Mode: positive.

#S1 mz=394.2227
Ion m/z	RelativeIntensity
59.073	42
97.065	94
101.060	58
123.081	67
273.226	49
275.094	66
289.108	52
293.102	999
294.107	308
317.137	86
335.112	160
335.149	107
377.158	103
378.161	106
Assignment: Likely formula C21H28O6 ([M+NH4]+, ion C21H32NO6+). (p = 0.74). Retention 4.8 min.
Structure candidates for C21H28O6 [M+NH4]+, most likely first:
CC(C)OC(=O)C1C(=O)CC(C)(O)C(C(=O)OC(C)C)C1c1ccccc1, p=0.06
CC(C)OC(=O)C1(C(=O)OC(C)C)CC2(COC(c3ccccc3)OC2)C1, p=0.04
none of these, p=0.90
Annotated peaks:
m/z 97.065 C6H9O+
m/z 101.060 C5H9O2+
m/z 293.102 C15H17O6+
m/z 335.149 C18H23O6+

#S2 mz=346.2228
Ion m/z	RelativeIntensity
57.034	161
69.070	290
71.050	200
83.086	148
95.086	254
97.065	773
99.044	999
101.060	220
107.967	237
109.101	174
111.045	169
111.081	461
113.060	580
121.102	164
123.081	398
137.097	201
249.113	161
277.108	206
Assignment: Likely formula C17H28O6 ([M+NH4]+, ion C17H32NO6+). (p = 0.84). Retention 4.9 min.
Annotated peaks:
m/z 57.034 C3H5O+
m/z 69.070 C5H9+
m/z 71.050 C4H7O+
m/z 83.086 C6H11+
m/z 95.086 C7H11+
m/z 97.065 C6H9O+
m/z 99.044 C5H7O2+
m/z 101.060 C5H9O2+
m/z 109.101 C8H13+
m/z 111.045 C6H7O2+
m/z 111.081 C7H11O+
m/z 113.060 C6H9O2+
m/z 121.102 C9H13+
m/z 137.097 C9H13O+

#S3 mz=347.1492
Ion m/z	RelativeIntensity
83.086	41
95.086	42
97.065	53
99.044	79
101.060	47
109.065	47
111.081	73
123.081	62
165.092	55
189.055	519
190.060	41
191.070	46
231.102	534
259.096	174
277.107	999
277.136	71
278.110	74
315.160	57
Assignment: [M+H]+ of C19H22O6; a weak lead is Atripliciolide isobutyrate, 4, 15-iso, C=C1CC2OC(=O)C(=C)C2C(OC(=O)C(C)C)CC2(C)OC1=CC2=O or something close to it. (p = 0.57). Retention 4.9 min.
Annotated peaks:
m/z 83.086 C6H11+
m/z 95.086 C7H11+
m/z 97.065 C6H9O+
m/z 99.044 C5H7O2+
m/z 101.060 C5H9O2+
m/z 109.065 C7H9O+
m/z 111.081 C7H11O+
m/z 165.092 C10H13O2+
m/z 189.055 C11H9O3+
m/z 191.070 C11H11O3+
m/z 231.102 C14H15O3+
m/z 259.096 C15H15O4+
m/z 277.107 C15H17O5+

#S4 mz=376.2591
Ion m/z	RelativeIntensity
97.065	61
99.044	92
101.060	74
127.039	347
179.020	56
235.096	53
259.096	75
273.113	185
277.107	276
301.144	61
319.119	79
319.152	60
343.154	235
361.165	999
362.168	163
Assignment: Composition C21H34N3O3+; not identified further. A better scan would help confirm this. Much of the strong signal is not assigned to this ion. Retention 4.9 min.

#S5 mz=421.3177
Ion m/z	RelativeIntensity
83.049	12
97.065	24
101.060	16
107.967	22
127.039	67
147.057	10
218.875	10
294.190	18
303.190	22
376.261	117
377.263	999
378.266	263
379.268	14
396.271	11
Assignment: Mass differences fit C2H7N to 376.261. Small ions: 127.039 C6H7O3+. Retention 4.9 min.

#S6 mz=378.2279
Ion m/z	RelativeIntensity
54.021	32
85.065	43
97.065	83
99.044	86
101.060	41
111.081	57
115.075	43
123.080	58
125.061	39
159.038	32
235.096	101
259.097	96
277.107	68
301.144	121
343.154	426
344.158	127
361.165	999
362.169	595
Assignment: Composition C21H32NO5+; not identified further. A better scan would help confirm this. Much of the strong signal is not assigned to this ion. Retention 5.0 min.

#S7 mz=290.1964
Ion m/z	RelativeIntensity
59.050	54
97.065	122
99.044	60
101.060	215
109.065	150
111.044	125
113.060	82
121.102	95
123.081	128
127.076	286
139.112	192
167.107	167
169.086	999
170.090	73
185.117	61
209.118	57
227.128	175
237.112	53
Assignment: Likely formula C14H24O5 ([M+NH4]+, ion C14H28NO5+). (p = 0.90). Retention 4.9 min.
Annotated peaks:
m/z 59.050 C3H7O+
m/z 97.065 C6H9O+
m/z 99.044 C5H7O2+
m/z 101.060 C5H9O2+
m/z 109.065 C7H9O+
m/z 111.044 C6H7O2+
m/z 113.060 C6H9O2+
m/z 121.102 C9H13+
m/z 127.076 C7H11O2+
m/z 139.112 C9H15O+
m/z 185.117 C10H17O3+
m/z 209.118 C12H17O3+
m/z 227.128 C12H19O4+

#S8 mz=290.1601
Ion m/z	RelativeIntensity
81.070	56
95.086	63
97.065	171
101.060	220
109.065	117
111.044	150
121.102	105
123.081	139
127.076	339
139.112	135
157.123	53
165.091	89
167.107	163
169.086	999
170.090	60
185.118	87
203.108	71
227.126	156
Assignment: Likely formula C13H20O6 ([M+NH4]+, ion C13H24NO6+). (p = 0.89). Retention 5.0 min.
Structure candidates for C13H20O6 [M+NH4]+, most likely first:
6,8-dioxotridecanedioic acid, O=C(O)CCCCC(=O)CC(=O)CCCCC(=O)O, p=0.05
CCC1CC(=O)OC(C)CC(=O)OC(C)CC(=O)O1, p=0.03
CC(C)(CC(=O)CC(=O)CC(C)(C)C(=O)O)C(=O)O (in silico), p=0.03
none of these, p=0.89
Annotated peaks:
m/z 81.070 C6H9+
m/z 95.086 C7H11+
m/z 97.065 C6H9O+
m/z 101.060 C5H9O2+
m/z 109.065 C7H9O+
m/z 111.044 C6H7O2+
m/z 121.102 C9H13+
m/z 127.076 C7H11O2+
m/z 139.112 C9H15O+
m/z 157.123 C9H17O2+
m/z 165.091 C10H13O2+
m/z 167.107 C10H15O2+
m/z 169.086 C9H13O3+
m/z 185.118 C10H17O3+

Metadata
Species: Homo sapiens
MS platform: Q Exactive
Preparation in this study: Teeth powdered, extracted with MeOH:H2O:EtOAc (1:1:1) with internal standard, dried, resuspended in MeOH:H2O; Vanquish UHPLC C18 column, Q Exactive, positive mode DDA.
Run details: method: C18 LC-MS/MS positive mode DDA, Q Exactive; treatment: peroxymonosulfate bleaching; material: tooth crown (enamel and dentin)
Dataset: phase 3 300 human teeth samples
MassIVE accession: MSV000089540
